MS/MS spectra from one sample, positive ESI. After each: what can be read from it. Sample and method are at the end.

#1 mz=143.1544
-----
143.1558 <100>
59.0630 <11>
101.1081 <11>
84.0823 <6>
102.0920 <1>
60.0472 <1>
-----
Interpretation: Likely formula C8H18N2 ([M+H]+, ion C8H19N2+). Retention time: 473 s.

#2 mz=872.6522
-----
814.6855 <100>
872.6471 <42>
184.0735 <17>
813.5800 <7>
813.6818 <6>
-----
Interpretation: Best ion formula, uncertain: C50H92NNaO7P+. Some main peaks are unassigned, so the spectrum may be mixed. Retention time: 467 s.

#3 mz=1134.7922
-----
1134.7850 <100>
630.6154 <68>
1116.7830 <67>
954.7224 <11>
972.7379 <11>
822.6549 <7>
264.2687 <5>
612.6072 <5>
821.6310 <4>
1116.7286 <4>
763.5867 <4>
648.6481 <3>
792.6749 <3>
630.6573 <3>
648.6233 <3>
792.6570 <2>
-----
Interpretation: The ion is C60H112NO18+. Likely class: Sphingolipids. This scan alone may not settle the call. Retention time: 449 s.
Peak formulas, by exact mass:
- m/z 264.2687 C18H34N+
- m/z 630.6573 C43H84NO+
- m/z 648.6481 C46H82N+
- m/z 792.6749 C48H90NO7+
- m/z 822.6549 C49H90O9+•
- m/z 954.7224 C54H100NO12+ (loss of C6H12O6)
- m/z 972.7379 C54H102NO13+ (loss of C6H10O5)
- m/z 1116.7830 C60H110NO17+ (loss of H2O)
- m/z 1134.7850 C60H112NO18+ (precursor)

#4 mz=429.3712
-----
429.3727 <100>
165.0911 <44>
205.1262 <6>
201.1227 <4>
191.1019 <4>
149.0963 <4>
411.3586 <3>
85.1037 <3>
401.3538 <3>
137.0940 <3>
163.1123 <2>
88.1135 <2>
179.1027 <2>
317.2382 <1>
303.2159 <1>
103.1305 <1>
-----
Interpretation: The ion is C29H49O2+. Likely class: Prenol lipids. This scan alone may not settle the call. Retention time: 450 s.
Peak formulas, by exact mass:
- m/z 149.0963 C10H13O+
- m/z 163.1123 C11H15O+
- m/z 165.0911 C10H13O2+
- m/z 429.3727 C29H49O2+ (precursor)
Ranked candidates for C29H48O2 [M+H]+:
- Cc1c(C)c2c(c(C)c1O)C=CC(C)(CCCC(C)CCCC(C)CCCC(C)C)O2 (0.24)
- C=C(C)C(CCC(C)CCCC(C)C)CCC1(C)CCc2c(C)c(O)c(C)c(C)c2O1 (0.04)
- other (0.72)

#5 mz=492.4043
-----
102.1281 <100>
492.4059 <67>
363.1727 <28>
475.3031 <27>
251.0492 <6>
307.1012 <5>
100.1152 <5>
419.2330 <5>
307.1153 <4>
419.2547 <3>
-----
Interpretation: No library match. Formula candidates: C30H54NO4+ (35% of fragment height). Small ions: 102.1281 C6H16N+. Retention time: 466 s.

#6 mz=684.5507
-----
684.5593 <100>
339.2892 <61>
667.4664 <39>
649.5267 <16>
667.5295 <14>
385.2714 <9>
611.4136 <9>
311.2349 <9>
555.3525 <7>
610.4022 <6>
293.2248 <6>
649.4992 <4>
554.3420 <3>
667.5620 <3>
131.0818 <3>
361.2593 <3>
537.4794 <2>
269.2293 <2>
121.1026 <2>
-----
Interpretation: Best ion formula, uncertain: C43H74NO5+. This scan alone may not settle the call. Retention time: 451 s.

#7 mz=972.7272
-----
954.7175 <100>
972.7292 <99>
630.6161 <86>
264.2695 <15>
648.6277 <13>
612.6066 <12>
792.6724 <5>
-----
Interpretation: The ion is C54H102NO13+. Retention time: 457 s.
Peak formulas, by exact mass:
- m/z 264.2695 C18H34N+
- m/z 630.6161 C42H80NO2+
- m/z 648.6277 C42H82NO3+
- m/z 792.6724 C48H90NO7+ (loss of C6H12O6)
- m/z 972.7292 C54H102NO13+ (precursor)

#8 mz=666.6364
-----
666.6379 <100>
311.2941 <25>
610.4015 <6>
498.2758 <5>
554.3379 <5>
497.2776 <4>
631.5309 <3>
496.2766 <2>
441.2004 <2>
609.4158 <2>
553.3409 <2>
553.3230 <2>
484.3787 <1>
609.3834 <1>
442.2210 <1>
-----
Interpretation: Best ion formula, uncertain: C42H84NO4+. Retention time: 451 s.
Peak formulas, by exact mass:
- m/z 311.2941 C20H39O2+
- m/z 666.6379 C42H84NO4+ (precursor)
Ranked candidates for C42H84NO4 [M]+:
- dimethylbis[2-(octadecanoyloxy)ethyl]azanium, CCCCCCCCCCCCCCCCCC(=O)OCC[N+](C)(C)CCOC(=O)CCCCCCCCCCCCCCCCC (0.36)
- other (0.64)

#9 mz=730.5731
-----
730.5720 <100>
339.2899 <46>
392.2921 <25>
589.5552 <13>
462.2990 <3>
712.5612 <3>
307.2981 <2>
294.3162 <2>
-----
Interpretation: Tentatively the lipid PE O-36:2 (C41H80NO7P, [M+H]+). Retention time: 460 s.
Peak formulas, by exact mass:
- m/z 294.3162 C20H40N+
- m/z 339.2899 C21H39O3+
- m/z 392.2921 C20H43NO4P+
- m/z 462.2990 C23H45NO6P+
- m/z 589.5552 C39H73O3+ (loss of C2H8NO4P)
- m/z 712.5612 C41H79NO6P+ (loss of H2O)
- m/z 730.5720 C41H81NO7P+ (precursor)

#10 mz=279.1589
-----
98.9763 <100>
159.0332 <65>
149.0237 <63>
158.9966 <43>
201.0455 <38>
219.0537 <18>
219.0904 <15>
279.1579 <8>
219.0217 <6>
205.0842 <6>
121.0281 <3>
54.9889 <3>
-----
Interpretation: Best ion formula, uncertain: C16H23O4+. Possibly formed in the source. Some main peaks are unassigned, so the spectrum may be mixed. Retention time: 468 s.

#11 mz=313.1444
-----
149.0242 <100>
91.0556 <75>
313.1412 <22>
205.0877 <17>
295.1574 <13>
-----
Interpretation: [M+H]+ of C19H20O4; probably Benzyl butyl phthalate, CCCCOC(=O)c1ccccc1C(=O)OCc1ccccc1 or a near isomer. Retention time: 465 s.
Peak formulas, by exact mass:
- m/z 91.0556 C7H7+
- m/z 149.0242 C8H5O3+ (loss of C11H16O)
- m/z 205.0877 C12H13O3+ (loss of C7H8O)
- m/z 313.1412 C19H21O4+ (precursor)
Ranked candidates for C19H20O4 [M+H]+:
- Benzyl butyl phthalate, CCCCOC(=O)c1ccccc1C(=O)OCc1ccccc1 (0.45)
- other (0.55)

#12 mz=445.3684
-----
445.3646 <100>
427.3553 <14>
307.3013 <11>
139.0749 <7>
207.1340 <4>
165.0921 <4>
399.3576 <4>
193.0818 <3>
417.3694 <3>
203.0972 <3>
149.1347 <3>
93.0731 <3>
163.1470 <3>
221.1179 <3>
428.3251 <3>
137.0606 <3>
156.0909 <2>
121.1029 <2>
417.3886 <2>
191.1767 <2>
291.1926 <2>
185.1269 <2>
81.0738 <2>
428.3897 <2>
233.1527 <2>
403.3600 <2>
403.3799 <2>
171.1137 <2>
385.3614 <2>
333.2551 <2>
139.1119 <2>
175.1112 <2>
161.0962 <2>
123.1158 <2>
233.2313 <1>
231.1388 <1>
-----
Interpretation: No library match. Formula candidates: C29H49O3+ (39% of fragment height). If C29H49O3+: peaks explained: 427.3553 C29H47O2+, 403.3600 C27H47O2+, 307.3013 C21H39O+, 233.1527 C15H21O2+, 231.1388 C15H19O2+, 221.1179 C13H17O3+, 175.1112 C12H15O+, 165.0921 C10H13O2+, 161.0962 C11H13O+, 139.1119 C9H15O+, 139.0749 C8H11O2+, 137.0606 C8H9O2+. Losses from the precursor: C2H2O to 403.3600. Retention time: 445 s.

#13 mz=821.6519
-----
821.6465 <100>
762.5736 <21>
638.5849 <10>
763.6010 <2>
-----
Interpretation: The ion is C46H91N2NaO6P+. Retention time: 446 s.

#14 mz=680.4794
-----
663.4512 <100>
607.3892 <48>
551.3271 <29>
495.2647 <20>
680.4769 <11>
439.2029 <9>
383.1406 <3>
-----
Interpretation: Likely Tris(2,4-di-tert-butylphenyl)phosphate, CC(C)(C)c1ccc(OP(=O)(Oc2ccc(C(C)(C)C)cc2C(C)(C)C)Oc2ccc(C(C)(C)C)cc2C(C)(C)C)c(C(C)(C)C)c1 (C42H63O4P, [M+NH4]+). Retention time: 453 s.
Peak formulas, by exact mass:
- m/z 439.2029 C26H32O4P+
- m/z 495.2647 C30H40O4P+ (loss of C12H27N)
- m/z 551.3271 C34H48O4P+ (loss of C8H19N)
- m/z 607.3892 C38H56O4P+ (loss of C4H11N)
- m/z 663.4512 C42H64O4P+ (loss of NH3)
- m/z 680.4769 C42H67NO4P+ (precursor)
Ranked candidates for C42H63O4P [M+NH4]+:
- Tris(2,4-di-tert-butylphenyl)phosphate, CC(C)(C)c1ccc(OP(=O)(Oc2ccc(C(C)(C)C)cc2C(C)(C)C)Oc2ccc(C(C)(C)C)cc2C(C)(C)C)c(C(C)(C)C)c1 (0.73)
- tris(3,5-ditert-butylphenyl) phosphate, CC(C)(C)c1cc(OP(=O)(Oc2cc(C(C)(C)C)cc(C(C)(C)C)c2)Oc2cc(C(C)(C)C)cc(C(C)(C)C)c2)cc(C(C)(C)C)c1 (0.04)
- other (0.23)

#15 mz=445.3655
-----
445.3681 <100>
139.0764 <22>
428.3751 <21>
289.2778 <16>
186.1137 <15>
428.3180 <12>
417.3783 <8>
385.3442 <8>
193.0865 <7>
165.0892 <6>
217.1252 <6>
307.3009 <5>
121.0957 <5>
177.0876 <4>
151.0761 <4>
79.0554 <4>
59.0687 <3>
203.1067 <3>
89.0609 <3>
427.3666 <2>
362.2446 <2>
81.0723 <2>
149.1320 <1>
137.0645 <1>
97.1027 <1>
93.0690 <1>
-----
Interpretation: Best ion formula, uncertain: C29H49O3+. This scan alone may not settle the call. Retention time: 473 s.

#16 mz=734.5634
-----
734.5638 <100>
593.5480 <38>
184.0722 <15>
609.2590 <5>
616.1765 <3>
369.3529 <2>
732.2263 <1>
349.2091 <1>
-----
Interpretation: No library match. Formula candidates: C40H81NO8P+ (60% of fragment height). Losses from the precursor: C2H8NO4P to 593.5480. Retention time: 451 s.

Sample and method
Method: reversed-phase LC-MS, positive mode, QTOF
Run type: pooled QC
Dataset: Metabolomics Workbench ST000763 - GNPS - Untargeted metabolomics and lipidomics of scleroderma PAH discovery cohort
